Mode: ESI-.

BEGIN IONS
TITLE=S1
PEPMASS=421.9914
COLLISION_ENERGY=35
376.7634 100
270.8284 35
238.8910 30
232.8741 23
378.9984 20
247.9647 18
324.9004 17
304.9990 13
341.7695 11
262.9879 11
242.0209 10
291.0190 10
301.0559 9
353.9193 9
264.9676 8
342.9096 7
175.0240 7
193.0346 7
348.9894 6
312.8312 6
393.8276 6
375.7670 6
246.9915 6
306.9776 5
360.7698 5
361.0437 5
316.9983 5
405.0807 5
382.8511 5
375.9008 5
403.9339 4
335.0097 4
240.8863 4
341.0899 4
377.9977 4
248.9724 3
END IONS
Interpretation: Likely inorganic or metal-containing ion. (p = 0.65).

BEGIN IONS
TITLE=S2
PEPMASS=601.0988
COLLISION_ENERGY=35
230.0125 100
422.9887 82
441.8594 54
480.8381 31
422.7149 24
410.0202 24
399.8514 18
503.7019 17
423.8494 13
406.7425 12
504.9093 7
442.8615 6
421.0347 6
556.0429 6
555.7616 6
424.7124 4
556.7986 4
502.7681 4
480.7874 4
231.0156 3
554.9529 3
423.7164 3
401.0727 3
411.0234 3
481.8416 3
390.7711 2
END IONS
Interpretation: Likely inorganic or metal-containing ion. (p = 0.80).

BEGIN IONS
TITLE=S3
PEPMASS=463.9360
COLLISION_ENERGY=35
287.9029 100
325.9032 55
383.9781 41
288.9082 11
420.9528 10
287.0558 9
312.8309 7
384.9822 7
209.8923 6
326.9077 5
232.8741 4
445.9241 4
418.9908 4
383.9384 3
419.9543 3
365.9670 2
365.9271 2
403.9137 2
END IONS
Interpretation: Likely inorganic or metal-containing ion. (p = 0.80).
